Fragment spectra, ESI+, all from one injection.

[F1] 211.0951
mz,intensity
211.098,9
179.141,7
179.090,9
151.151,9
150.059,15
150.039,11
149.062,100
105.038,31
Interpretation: Composition C11H15O4+; not identified further. A better scan would help confirm this. Much of the strong signal is not assigned to this ion. RT = 289 s

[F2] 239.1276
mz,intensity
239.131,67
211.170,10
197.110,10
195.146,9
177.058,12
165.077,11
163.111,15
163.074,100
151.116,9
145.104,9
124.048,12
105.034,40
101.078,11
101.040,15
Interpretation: Candidate ion formulas, none certain: C13H19O4+, score 0.54. The first would be C13H18O4 as [M+H]+. Under C13H19O4+: assigned ions: 163.111 C11H15O+, 163.074 C10H11O2+, 105.034 C7H5O+, 101.040 C8H5+. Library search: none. RT = 281 s

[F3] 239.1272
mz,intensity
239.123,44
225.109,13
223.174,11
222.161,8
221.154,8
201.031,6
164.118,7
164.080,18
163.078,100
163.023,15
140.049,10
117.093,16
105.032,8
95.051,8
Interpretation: Composition C13H19O4+; not identified further. A better scan would help confirm this. Much of the strong signal is not assigned to this ion. RT = 286 s

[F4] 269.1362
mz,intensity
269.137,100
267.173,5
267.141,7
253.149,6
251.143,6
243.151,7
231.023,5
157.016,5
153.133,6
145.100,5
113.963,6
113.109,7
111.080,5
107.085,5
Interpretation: Composition C12H22NaO5+; not identified further. Another ion of the same compound would help confirm this. RT = 286 s

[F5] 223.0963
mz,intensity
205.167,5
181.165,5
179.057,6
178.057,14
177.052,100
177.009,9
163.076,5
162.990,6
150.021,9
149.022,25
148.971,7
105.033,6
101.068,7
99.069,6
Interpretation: Composition C12H15O4+; not identified further. A better scan would help confirm this. Much of the strong signal is not assigned to this ion. RT = 281 s

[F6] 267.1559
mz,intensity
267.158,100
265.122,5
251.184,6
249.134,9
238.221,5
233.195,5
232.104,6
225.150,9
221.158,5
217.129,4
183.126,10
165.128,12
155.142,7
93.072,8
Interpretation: Best ion formula, uncertain: C15H23O4+. A better scan would help confirm this. RT = 299 s

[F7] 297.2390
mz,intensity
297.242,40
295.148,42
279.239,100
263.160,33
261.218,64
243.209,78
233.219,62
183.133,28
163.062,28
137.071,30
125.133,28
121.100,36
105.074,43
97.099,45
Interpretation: Best ion formula, uncertain: C18H33O3+. A better scan would help confirm this. Much of the strong signal is not assigned to this ion. RT = 300 s

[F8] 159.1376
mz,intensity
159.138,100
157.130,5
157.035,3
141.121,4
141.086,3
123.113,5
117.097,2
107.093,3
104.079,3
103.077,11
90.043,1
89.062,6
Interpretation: Composition C9H19O2+; not identified further. A better scan would help confirm this. RT = 303 s

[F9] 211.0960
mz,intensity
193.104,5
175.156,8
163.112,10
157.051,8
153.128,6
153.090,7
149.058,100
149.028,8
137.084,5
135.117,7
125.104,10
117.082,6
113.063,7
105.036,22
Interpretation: Likely 2-(2-Hydroxyethoxy)ethyl benzoate, O=C(OCCOCCO)c1ccccc1 (C11H14O4, [M+H]+). A better scan would help confirm this. Confidence 0.77. RT = 282 s.
Possible structures for C11H14O4 [M+H]+ (probability): 2-(2-Hydroxyethoxy)ethyl benzoate, O=C(OCCOCCO)c1ccccc1 0.77; other 0.23
Annotated peaks: m/z 149.058 C9H9O2+ (C2H6O2 lost); m/z 153.090 C9H13O2+ (C2H2O2 lost); m/z 157.051 C7H9O4+ (C4H6 lost)

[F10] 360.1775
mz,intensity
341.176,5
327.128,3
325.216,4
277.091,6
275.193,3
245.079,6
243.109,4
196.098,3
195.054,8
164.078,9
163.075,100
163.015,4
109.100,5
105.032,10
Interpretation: Likely Di(propylene glycol) dibenzoate, CC(COCC(C)OC(=O)c1ccccc1)OC(=O)c1ccccc1 or a close isomer (C20H22O5, [M+NH4]+). Class: Benzene and substituted derivatives. Confidence 0.73. RT = 278 s.
Possible structures for C20H22O5 [M+NH4]+ (probability): Di(propylene glycol) dibenzoate, CC(COCC(C)OC(=O)c1ccccc1)OC(=O)c1ccccc1 0.42; 2-(2-benzoyloxypropoxy)propyl benzoate, CC(COC(=O)c1ccccc1)OCC(C)OC(=O)c1ccccc1 0.19; 2-(1-benzoyloxypropan-2-yloxy)propyl benzoate, CC(COC(=O)c1ccccc1)OC(C)COC(=O)c1ccccc1 0.09; 3-(3-benzoyloxypropoxy)propyl benzoate, O=C(OCCCOCCCOC(=O)c1ccccc1)c1ccccc1 0.06; other 0.24
Annotated peaks: m/z 105.032 C7H5O+; m/z 109.100 C8H13+; m/z 163.075 C10H11O2+; m/z 245.079 C14H13O4+

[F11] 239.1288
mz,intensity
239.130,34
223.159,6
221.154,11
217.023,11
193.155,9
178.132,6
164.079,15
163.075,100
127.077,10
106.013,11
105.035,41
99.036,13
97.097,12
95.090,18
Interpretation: C13H19O4+; most likely C13H18O4 as [M+H]+. No structure assigned. A better scan would help confirm this. Confidence 0.93. RT = 282 s.
Possible structures for C13H18O4 [M+H]+ (probability): 1-(2-hydroxypropoxy)propan-2-yl benzoate, CC(O)COCC(C)OC(=O)c1ccccc1 0.17; 1-(1-hydroxypropan-2-yloxy)propan-2-yl benzoate, CC(CO)OCC(C)OC(=O)c1ccccc1 0.08; 2-(2-hydroxypropoxy)propyl benzoate, CC(O)COC(C)COC(=O)c1ccccc1 0.08; 3-(3-hydroxypropoxy)propyl benzoate, O=C(OCCCOCCCO)c1ccccc1 0.05; 2-(1-hydroxypropan-2-yloxy)propyl benzoate, CC(CO)OC(C)COC(=O)c1ccccc1 0.04; other 0.58
Annotated peaks: m/z 105.035 C7H5O+; m/z 127.077 C7H11O2+; m/z 163.075 C10H11O2+ (C3H8O2 lost); m/z 239.130 C13H19O4+ precursor

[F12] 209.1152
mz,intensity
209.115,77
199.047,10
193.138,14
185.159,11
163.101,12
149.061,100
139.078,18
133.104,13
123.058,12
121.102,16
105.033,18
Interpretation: [M+H]+ of C12H16O3; best candidate, uncertain: 2-propan-2-yloxyethyl benzoate, CC(C)OCCOC(=O)c1ccccc1. Confidence 0.57. RT = 275 s.
Possible structures for C12H16O3 [M+H]+ (probability): 2-propan-2-yloxyethyl benzoate, CC(C)OCCOC(=O)c1ccccc1 0.57; other 0.43
Annotated peaks: m/z 105.033 C7H5O+; m/z 121.102 C9H13+ (C3H4O3 lost); m/z 149.061 C9H9O2+ (C3H8O lost); m/z 209.115 C12H17O3+ precursor

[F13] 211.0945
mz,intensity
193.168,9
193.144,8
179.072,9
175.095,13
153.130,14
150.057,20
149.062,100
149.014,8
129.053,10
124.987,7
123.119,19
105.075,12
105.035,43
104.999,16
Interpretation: Best ion formula, uncertain: C11H15O4+. A better scan would help confirm this. Much of the strong signal is not assigned to this ion. RT = 281 s

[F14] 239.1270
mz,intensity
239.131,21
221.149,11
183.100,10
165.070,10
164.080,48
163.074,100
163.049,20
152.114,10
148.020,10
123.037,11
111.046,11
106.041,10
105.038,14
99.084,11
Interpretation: Composition C13H19O4+; not identified further. A better scan would help confirm this. RT = 284 s

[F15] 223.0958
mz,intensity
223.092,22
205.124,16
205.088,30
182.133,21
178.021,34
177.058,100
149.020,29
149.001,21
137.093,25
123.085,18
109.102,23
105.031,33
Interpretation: Best ion formula, uncertain: C12H15O4+. RT = 283 s

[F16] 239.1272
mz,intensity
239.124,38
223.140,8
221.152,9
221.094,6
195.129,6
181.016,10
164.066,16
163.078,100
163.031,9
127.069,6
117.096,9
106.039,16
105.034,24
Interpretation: Composition C13H19O4+; not identified further. A better scan would help confirm this. Much of the strong signal is not assigned to this ion. RT = 278 s

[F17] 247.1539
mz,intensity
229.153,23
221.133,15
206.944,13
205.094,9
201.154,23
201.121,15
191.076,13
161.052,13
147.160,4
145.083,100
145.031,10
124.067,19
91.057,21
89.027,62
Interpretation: Composition C12H23O5+; not identified further. A better scan would help confirm this. Much of the strong signal is not assigned to this ion. RT = 285 s

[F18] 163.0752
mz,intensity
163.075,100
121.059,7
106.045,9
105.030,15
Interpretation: Best ion formula, uncertain: C10H11O2+. RT = 276 s

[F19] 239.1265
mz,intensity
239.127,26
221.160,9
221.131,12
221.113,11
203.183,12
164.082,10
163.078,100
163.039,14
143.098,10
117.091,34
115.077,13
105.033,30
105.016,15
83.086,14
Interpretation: C13H19O4+; most likely C13H18O4 as [M+H]+. No structure assigned. RT = 276 s

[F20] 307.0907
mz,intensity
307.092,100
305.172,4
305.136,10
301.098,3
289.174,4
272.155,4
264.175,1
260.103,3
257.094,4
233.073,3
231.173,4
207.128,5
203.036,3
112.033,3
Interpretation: Best ion formula, uncertain: C17H16NaO4+. Another ion of the same compound would help confirm this. RT = 300 s

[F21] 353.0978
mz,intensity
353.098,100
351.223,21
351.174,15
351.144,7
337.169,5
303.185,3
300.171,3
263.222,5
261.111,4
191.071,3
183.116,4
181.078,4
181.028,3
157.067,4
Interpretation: Best ion formula, uncertain: C18H18NaO6+. Another ion of the same compound would help confirm this. RT = 282 s

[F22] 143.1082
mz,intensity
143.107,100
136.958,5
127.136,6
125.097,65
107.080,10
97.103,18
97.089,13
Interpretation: Neutral losses: H2O to 125.097, CH2O2 to 97.103. Small ions: 97.103 C7H13+. No confident formula. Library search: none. RT = 284 s

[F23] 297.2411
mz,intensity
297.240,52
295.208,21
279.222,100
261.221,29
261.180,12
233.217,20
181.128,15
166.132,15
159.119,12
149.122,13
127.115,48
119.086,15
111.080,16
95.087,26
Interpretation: Composition C18H33O3+; not identified further. A better scan would help confirm this. Much of the strong signal is not assigned to this ion. RT = 293 s

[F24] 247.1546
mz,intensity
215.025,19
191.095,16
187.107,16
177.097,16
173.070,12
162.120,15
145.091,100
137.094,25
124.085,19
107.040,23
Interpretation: Best ion formula, uncertain: C12H23O5+. A better scan would help confirm this. Much of the strong signal is not assigned to this ion. RT = 286 s

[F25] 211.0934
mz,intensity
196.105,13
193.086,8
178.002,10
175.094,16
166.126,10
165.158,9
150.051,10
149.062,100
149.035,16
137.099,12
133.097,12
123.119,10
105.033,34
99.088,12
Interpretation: Composition C11H15O4+; not identified further. A better scan would help confirm this. Much of the strong signal is not assigned to this ion. RT = 296 s

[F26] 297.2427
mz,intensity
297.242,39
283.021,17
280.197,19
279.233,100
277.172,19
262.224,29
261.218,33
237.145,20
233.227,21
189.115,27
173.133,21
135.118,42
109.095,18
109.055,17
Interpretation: Best ion formula, uncertain: C18H33O3+. Much of the strong signal is not assigned to this ion. RT = 296 s

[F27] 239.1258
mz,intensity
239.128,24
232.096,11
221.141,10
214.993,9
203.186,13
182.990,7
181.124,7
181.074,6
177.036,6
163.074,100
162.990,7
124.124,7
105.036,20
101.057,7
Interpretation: C13H19O4+; most likely C13H18O4 as [M+H]+. No structure assigned. A better scan would help confirm this. Confidence 0.93. RT = 279 s.
Possible structures for C13H18O4 [M+H]+ (probability): 1-(2-hydroxypropoxy)propan-2-yl benzoate, CC(O)COCC(C)OC(=O)c1ccccc1 0.30; 3-(3-hydroxypropoxy)propyl benzoate, O=C(OCCCOCCCO)c1ccccc1 0.11; 2-(2-hydroxypropoxy)propyl benzoate, CC(O)COC(C)COC(=O)c1ccccc1 0.05; 1-(1-hydroxypropan-2-yloxy)propan-2-yl benzoate, CC(CO)OCC(C)OC(=O)c1ccccc1 0.05; 2-(1-hydroxypropan-2-yloxy)propyl benzoate, CC(CO)OC(C)COC(=O)c1ccccc1 0.03; other 0.46
Annotated peaks: m/z 163.074 C10H11O2+ (C3H8O2 lost); m/z 181.124 C11H17O2+ (C2H2O2 lost); m/z 239.128 C13H19O4+ precursor

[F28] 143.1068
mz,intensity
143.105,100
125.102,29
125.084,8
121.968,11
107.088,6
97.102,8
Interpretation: C8H15O2+; most likely C8H14O2 as [M+H]+. No structure assigned. RT = 277 s

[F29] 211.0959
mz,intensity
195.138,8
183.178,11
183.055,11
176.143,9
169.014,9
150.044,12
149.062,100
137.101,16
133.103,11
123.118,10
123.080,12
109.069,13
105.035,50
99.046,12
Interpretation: Best ion formula, uncertain: C11H15O4+. Much of the strong signal is not assigned to this ion. RT = 279 s

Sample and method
Source given for the study: environmental samples
Instrument: maXis
Setting: semi-arid steppe facility
Material: soil swab near human cadaver
Treatment: cadaver decomposition
Method: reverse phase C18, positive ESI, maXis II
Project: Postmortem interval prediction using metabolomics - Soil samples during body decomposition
